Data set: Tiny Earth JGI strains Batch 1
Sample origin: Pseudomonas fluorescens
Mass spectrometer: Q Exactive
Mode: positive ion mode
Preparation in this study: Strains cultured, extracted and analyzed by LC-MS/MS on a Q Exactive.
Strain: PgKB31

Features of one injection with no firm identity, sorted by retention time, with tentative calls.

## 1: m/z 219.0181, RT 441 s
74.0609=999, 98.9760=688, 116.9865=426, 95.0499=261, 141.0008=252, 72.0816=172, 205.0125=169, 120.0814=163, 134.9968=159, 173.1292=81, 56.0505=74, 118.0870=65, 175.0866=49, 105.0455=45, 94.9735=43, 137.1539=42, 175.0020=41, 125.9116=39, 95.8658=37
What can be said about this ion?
Formula: undetermined. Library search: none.

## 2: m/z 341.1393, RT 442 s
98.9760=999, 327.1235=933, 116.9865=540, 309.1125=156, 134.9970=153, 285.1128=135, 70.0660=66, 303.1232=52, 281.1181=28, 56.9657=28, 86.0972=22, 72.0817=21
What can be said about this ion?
Ion formula probably C20H21O5+. Another ion of the same compound would help confirm this. Some main peaks are unassigned, so the spectrum may be mixed.

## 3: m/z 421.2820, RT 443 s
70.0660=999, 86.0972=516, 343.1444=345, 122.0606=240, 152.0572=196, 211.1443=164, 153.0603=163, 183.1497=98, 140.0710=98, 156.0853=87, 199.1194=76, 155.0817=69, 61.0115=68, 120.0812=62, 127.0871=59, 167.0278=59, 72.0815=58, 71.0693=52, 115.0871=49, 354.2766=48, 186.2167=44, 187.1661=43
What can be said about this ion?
Ion C22H37N4O4+, likely [M+H]+ of C22H36N4O4; structure open. Estimated probability 0.82.
Candidates for C22H36N4O4 [M+H]+, with the chance of each: cyclo(leucylprolylleucylprolyl), CC(C)CC1NC(=O)C2CCCN2C(=O)C(CC(C)C)NC(=O)C2CCCN2C1=O: 0.11 | none of these: 0.89
Peak assignments: 70.0660 = C4H8N+ | 72.0815 = C4H10N+ | 86.0972 = C5H12N+ | 115.0871 = C5H11N2O+ | 120.0812 = C8H10N+ | 122.0606 = C7H8NO+ | 127.0871 = C6H11N2O+ | 140.0710 = C7H10NO2+ | 155.0817 = C7H11N2O2+ | 183.1497 = C10H19N2O+ | 199.1194 = C8H15N4O2+ | 211.1443 = C11H19N2O2+ | 354.2766 = C19H36N3O3+

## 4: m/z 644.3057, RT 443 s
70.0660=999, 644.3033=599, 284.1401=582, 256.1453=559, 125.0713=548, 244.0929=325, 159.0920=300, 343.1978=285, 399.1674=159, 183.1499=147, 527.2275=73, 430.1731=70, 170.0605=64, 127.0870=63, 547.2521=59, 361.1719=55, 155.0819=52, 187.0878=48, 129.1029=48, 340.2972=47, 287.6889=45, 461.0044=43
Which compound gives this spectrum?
Ion C30H42N7O9+, likely [M+H]+ of C30H41N7O9; structure open. Estimated probability 0.87.
Candidates for C30H41N7O9 [M+H]+, with the chance of each: CC(C)C(NC(=O)C(CCC(N)=O)NC(=O)C(CC(=O)O)NC(=O)C(Cc1c[nH]c2ccccc12)NC(=O)C1CCCN1)C(=O)O (in silico): 0.19 | none of these: 0.81
Peak assignments: 70.0660 = C4H8N+ | 125.0713 = C6H9N2O+ | 127.0870 = C6H11N2O+ | 129.1029 = C6H13N2O+ | 155.0819 = C7H11N2O2+ | 159.0920 = C10H11N2+ | 170.0605 = C11H8NO+ | 183.1499 = C10H19N2O+ | 187.0878 = C11H11N2O+ | 244.0929 = C9H14N3O5+ | 256.1453 = C15H18N3O+ | 284.1401 = C16H18N3O2+ | 430.1731 = C20H24N5O6+ | 527.2275 = C25H31N6O7+ | 547.2521 = C25H35N6O8+ | 644.3033 = C30H42N7O9+ (precursor)

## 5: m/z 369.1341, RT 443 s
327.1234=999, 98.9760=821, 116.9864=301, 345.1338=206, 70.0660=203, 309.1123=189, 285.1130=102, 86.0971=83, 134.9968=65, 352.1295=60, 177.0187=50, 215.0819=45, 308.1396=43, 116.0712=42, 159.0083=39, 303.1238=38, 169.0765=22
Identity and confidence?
Precursor loses C2H2O to 327.1234, C2H4O2 to 309.1123. By mass alone: 86.0971 C5H12N+. Formula: undetermined. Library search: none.

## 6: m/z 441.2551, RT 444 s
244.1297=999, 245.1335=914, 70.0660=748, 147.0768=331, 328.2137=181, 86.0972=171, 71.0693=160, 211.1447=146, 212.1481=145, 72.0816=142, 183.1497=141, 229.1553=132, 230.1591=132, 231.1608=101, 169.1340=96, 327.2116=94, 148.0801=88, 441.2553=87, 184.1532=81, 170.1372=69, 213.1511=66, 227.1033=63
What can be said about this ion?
Ion C20H34N5O6+, likely [M+H]+ of C20H33N5O6; structure open. The selected precursor is its M+1 isotope peak. Estimated probability 0.82.

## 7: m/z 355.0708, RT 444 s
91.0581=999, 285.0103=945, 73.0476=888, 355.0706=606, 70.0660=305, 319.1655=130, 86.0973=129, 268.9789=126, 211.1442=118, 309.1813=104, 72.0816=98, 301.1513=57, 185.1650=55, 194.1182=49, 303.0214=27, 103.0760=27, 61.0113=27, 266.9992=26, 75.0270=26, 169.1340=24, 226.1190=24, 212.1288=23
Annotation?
Likely siloxane background ion. Estimated probability 0.95.

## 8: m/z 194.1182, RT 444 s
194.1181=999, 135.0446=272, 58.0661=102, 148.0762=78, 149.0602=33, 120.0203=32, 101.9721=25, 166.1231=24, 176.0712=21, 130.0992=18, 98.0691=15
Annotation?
Tentatively (4-carboxyphenyl)methyl-trimethylazanium, C[N+](C)(C)Cc1ccc(C(=O)O)cc1 or a related isomer (C11H16NO2, [M]+). Estimated probability 0.51.
Candidates for C11H16NO2 [M]+, with the chance of each: (4-carboxyphenyl)methyl-trimethylazanium, C[N+](C)(C)Cc1ccc(C(=O)O)cc1: 0.33 | (3-carboxyphenyl)methyl-trimethylazanium, C[N+](C)(C)Cc1cccc(C(=O)O)c1: 0.06 | none of these: 0.61
Peak assignments: 58.0661 = C3H8N+ | 120.0203 = C7H4O2+• | 135.0446 = C8H7O2+ | 148.0762 = C9H10NO+ | 149.0602 = C9H9O2+ | 166.1231 = C10H16NO+ | 194.1181 = C11H16NO2+ (precursor)

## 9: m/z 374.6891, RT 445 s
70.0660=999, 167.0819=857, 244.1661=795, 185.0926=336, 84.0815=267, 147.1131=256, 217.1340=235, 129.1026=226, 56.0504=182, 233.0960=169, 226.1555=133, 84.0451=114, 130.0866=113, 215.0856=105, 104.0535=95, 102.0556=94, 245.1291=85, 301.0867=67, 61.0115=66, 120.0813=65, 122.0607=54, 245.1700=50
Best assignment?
By mass alone: 167.0819 C8H11N2O2+, 147.1131 C6H15N2O2+, 130.0866 C6H12NO2+, 129.1026 C6H13N2O+, 122.0607 C7H8NO+, 120.0813 C8H10N+, 102.0556 C4H8NO2+, 84.0815 C5H10N+, 84.0451 C4H6NO+. Often a marker: 84.0815 (lysine or pipecolate immonium); isomers are possible. Formula: undetermined. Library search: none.

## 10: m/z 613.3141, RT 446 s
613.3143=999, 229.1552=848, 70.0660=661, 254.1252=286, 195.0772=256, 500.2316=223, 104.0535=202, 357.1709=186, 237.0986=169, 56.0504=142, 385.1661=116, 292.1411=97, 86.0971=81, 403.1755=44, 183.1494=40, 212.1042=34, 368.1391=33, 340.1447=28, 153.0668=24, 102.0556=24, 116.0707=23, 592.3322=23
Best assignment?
Ion formula probably C26H45N8O7S+. Estimated probability 0.51.
Peak assignments: 56.0504 = C3H6N+ | 70.0660 = C4H8N+ | 86.0971 = C5H12N+ | 104.0535 = C4H10NS+ | 183.1494 = C10H19N2O+ | 229.1552 = C11H21N2O3+ | 613.3143 = C26H45N8O7S+ (precursor)

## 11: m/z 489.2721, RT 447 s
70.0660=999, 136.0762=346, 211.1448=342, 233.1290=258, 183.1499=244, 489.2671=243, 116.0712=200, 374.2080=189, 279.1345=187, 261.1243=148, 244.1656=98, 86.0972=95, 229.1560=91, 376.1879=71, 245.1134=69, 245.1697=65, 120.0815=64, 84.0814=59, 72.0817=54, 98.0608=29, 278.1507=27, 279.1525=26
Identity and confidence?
Tentatively CC(C)CC(N)C(=O)N1CCCC1C(=O)NC(Cc1ccc(O)cc1)C(=O)N1CCCC1C(=O)O or a related isomer (C25H36N4O6, [M+H]+). Class: Polypeptides. Estimated probability 0.66.
Candidates for C25H36N4O6 [M+H]+, with the chance of each: CC(C)CC(N)C(=O)N1CCCC1C(=O)NC(Cc1ccc(O)cc1)C(=O)N1CCCC1C(=O)O: 0.66 | CCC(C)C(N)C(=O)N1CCCC1C(=O)NC(Cc1ccc(O)cc1)C(=O)N1CCCC1C(=O)O (in silico): 0.04 | none of these: 0.30
Peak assignments: 70.0660 = C4H8N+ | 72.0817 = C4H10N+ | 84.0814 = C5H10N+ | 86.0972 = C5H12N+ | 116.0712 = C5H10NO2+ | 120.0815 = C8H10N+ | 136.0762 = C8H10NO+ | 183.1499 = C10H19N2O+ | 211.1448 = C11H19N2O2+ | 229.1560 = C11H21N2O3+ | 233.1290 = C13H17N2O2+ | 244.1656 = C11H22N3O3+ | 245.1134 = C10H17N2O5+ | 261.1243 = C14H17N2O3+ | 279.1345 = C14H19N2O4+ | 374.2080 = C20H28N3O4+ | 376.1879 = C19H26N3O5+ | 489.2671 = C25H37N4O6+ (precursor)

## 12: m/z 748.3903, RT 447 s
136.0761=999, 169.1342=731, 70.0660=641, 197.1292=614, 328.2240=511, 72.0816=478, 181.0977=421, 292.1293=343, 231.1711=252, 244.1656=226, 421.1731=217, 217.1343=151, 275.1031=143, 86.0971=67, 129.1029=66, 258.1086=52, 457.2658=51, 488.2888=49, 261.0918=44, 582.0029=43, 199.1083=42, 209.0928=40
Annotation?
Tentatively CC(C)CC(NC(=O)C(NC(=O)C1CCCN1C(=O)C(CCC(=O)O)NC(=O)C(CCC(N)=O)NC(=O)C(N)Cc1ccc(O)cc1)C(C)C)C(=O)O or a related isomer (C35H53N7O11, [M+H]+). Class: Carboxylic acids and derivatives. Estimated probability 0.53.
Candidates for C35H53N7O11 [M+H]+, with the chance of each: CC(C)CC(NC(=O)C(NC(=O)C1CCCN1C(=O)C(CCC(=O)O)NC(=O)C(CCC(N)=O)NC(=O)C(N)Cc1ccc(O)cc1)C(C)C)C(=O)O: 0.53 | none of these: 0.47
Peak assignments: 70.0660 = C4H8N+ | 72.0816 = C4H10N+ | 86.0971 = C5H12N+ | 129.1029 = C6H13N2O+ | 136.0761 = C8H10NO+ | 169.1342 = C9H17N2O+ | 181.0977 = C9H13N2O2+ | 197.1292 = C10H17N2O2+ | 199.1083 = C9H15N2O3+ | 209.0928 = C10H13N2O3+ | 217.1343 = C13H17N2O+ | 231.1711 = C11H23N2O3+ | 244.1656 = C11H22N3O3+ | 258.1086 = C10H16N3O5+ | 261.0918 = C18H13O2+ | 275.1031 = C14H15N2O4+ | 328.2240 = C16H30N3O4+ | 457.2658 = C20H41O11+

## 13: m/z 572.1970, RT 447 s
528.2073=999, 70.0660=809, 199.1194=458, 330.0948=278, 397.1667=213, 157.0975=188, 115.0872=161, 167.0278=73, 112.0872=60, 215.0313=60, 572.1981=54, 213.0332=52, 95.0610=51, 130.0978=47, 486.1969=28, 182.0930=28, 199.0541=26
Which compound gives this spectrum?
Precursor loses CO2 to 528.2073. By mass alone: 157.0975 C7H13N2O2+, 115.0872 C5H11N2O+, 112.0872 C5H10N3+, 95.0610 C5H7N2+. Formula: undetermined. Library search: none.

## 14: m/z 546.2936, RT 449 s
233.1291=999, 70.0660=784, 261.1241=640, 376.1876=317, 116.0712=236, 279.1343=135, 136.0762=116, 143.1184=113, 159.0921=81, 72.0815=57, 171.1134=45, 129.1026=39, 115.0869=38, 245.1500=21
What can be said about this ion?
Tentatively CC(N)C(=O)NC(C(=O)N1CCCC1C(=O)NC(Cc1ccc(O)cc1)C(=O)N1CCCC1C(=O)O)C(C)C or a related isomer (C27H39N5O7, [M+H]+). Class: Polypeptides. Estimated probability 0.53.
Candidates for C27H39N5O7 [M+H]+, with the chance of each: CC(N)C(=O)NC(C(=O)N1CCCC1C(=O)NC(Cc1ccc(O)cc1)C(=O)N1CCCC1C(=O)O)C(C)C: 0.35 | none of these: 0.65
Peak assignments: 70.0660 = C4H8N+ | 72.0815 = C4H10N+ | 116.0712 = C5H10NO2+ | 136.0762 = C8H10NO+ | 143.1184 = C7H15N2O+ | 159.0921 = C10H11N2+ | 171.1134 = C8H15N2O2+ | 233.1291 = C13H17N2O2+ | 261.1241 = C14H17N2O3+ | 279.1343 = C14H19N2O4+ | 376.1876 = C19H26N3O5+

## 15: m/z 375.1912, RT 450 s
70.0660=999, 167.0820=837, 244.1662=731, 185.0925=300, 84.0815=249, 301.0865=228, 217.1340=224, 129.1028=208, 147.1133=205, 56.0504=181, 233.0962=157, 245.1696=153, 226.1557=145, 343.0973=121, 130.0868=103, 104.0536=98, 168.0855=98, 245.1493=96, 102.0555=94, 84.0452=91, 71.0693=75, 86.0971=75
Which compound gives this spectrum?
By mass alone: 167.0820 C8H11N2O2+, 147.1133 C6H15N2O2+, 130.0868 C6H12NO2+, 129.1028 C6H13N2O+, 102.0555 C4H8NO2+, 86.0971 C5H12N+, 84.0815 C5H10N+, 84.0452 C4H6NO+. Often a marker: 84.0815 (lysine or pipecolate immonium); isomers are possible. Formula: undetermined. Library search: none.

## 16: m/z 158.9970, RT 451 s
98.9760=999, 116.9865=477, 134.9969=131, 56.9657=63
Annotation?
Likely inorganic or metal-containing ion. Estimated probability 0.80.

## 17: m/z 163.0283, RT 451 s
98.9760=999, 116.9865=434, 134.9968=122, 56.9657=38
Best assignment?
Likely inorganic or metal-containing ion. Estimated probability 0.80.

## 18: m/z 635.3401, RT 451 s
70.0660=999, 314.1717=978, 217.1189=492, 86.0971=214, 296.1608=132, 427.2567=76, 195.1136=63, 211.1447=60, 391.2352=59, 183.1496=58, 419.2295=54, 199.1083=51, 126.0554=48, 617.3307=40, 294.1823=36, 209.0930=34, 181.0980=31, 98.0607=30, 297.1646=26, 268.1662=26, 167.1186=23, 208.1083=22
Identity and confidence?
Ion C30H47N6O9+, likely [M+H]+ of C30H46N6O9; structure open. Estimated probability 0.78.
Candidates for C30H46N6O9 [M+H]+, with the chance of each: CC(C)CC(NC(=O)C1CCCN1C(=O)C1CCC(=O)N1)C(=O)N1CCCC1C(=O)N1CCCC1C(=O)NC(C(=O)O)C(C)O (in silico): 0.12 | none of these: 0.88
Peak assignments: 70.0660 = C4H8N+ | 86.0971 = C5H12N+ | 126.0554 = C6H8NO2+ | 183.1496 = C10H19N2O+ | 195.1136 = C10H15N2O2+ | 199.1083 = C9H15N2O3+ | 211.1447 = C11H19N2O2+ | 217.1189 = C9H17N2O4+ | 296.1608 = C14H22N3O4+ | 314.1717 = C14H24N3O5+ | 427.2567 = C20H35N4O6+

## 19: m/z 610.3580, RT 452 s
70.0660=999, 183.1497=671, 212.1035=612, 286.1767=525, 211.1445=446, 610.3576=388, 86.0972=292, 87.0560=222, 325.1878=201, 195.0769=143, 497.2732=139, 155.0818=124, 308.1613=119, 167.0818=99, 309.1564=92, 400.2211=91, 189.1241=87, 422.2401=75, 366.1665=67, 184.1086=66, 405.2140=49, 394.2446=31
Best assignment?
Tentatively CCC(C)C(N)C(=O)N1CCCC1C(=O)NC(CC(N)=O)C(=O)N1CCCC1C(=O)NC(C(=O)NCC(=O)O)C(C)CC or a related isomer (C28H47N7O8, [M+H]+). Estimated probability 0.50.
Peak assignments: 70.0660 = C4H8N+ | 86.0972 = C5H12N+ | 87.0560 = C3H7N2O+ | 155.0818 = C7H11N2O2+ | 167.0818 = C8H11N2O2+ | 183.1497 = C10H19N2O+ | 184.1086 = C8H14N3O2+ | 189.1241 = C8H17N2O3+ | 195.0769 = C9H11N2O3+ | 211.1445 = C11H19N2O2+ | 212.1035 = C9H14N3O3+ | 286.1767 = C13H24N3O4+ | 308.1613 = C15H22N3O4+ | 366.1665 = C17H24N3O6+ | 400.2211 = C17H30N5O6+ | 405.2140 = C20H29N4O5+ | 422.2401 = C20H32N5O5+ | 497.2732 = C22H37N6O7+ | 610.3576 = C28H48N7O8+ (precursor)

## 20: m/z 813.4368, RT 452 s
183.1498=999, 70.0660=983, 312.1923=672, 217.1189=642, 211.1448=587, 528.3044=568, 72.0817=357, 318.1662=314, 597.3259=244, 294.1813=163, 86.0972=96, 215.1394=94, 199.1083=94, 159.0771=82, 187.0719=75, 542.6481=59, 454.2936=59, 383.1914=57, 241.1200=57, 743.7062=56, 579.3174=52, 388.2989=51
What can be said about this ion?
Ion C36H61N8O13+, likely [M+H]+ of C36H60N8O13; structure open. This scan alone may not settle the call. Estimated probability 0.89.
Peak assignments: 70.0660 = C4H8N+ | 72.0817 = C4H10N+ | 86.0972 = C5H12N+ | 159.0771 = C6H11N2O3+ | 183.1498 = C10H19N2O+ | 187.0719 = C7H11N2O4+ | 199.1083 = C9H15N2O3+ | 211.1448 = C11H19N2O2+ | 215.1394 = C10H19N2O3+ | 217.1189 = C9H17N2O4+ | 294.1813 = C13H22N6O2+• | 312.1923 = C15H26N3O4+

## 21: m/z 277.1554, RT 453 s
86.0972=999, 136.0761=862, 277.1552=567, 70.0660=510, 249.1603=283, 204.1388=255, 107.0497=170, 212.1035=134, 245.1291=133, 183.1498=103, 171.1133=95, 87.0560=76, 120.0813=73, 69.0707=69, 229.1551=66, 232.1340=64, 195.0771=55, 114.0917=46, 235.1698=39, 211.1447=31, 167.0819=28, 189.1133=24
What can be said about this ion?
Ion C15H21N2O3+, likely [M+H]+ of C15H20N2O3; structure open. Class: Carboxylic acids and derivatives. Estimated probability 0.89.
Peak assignments: 69.0707 = C5H9+ | 70.0660 = C4H8N+ | 86.0972 = C5H12N+ | 87.0560 = C3H7N2O+ | 107.0497 = C7H7O+ | 114.0917 = C6H12NO+ | 120.0813 = C8H10N+ | 136.0761 = C8H10NO+ | 171.1133 = C8H15N2O2+ | 195.0771 = C9H11N2O3+ | 204.1388 = C13H18NO+ | 232.1340 = C14H18NO2+ | 245.1291 = C14H17N2O2+ | 249.1603 = C14H21N2O2+ | 277.1552 = C15H21N2O3+ (precursor)

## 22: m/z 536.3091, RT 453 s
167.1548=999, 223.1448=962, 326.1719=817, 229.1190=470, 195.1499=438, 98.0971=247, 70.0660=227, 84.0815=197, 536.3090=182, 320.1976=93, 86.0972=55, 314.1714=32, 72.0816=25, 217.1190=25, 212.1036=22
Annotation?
Ion formula probably C26H42N5O7+. Estimated probability 0.50.
Peak assignments: 70.0660 = C4H8N+ | 84.0815 = C5H10N+ | 86.0972 = C5H12N+ | 98.0971 = C6H12N+ | 167.1548 = C10H19N2+ | 195.1499 = C11H19N2O+ | 223.1448 = C12H19N2O2+ | 229.1190 = C10H17N2O4+ | 320.1976 = C17H26N3O3+ | 326.1719 = C15H24N3O5+ | 536.3090 = C26H42N5O7+ (precursor)
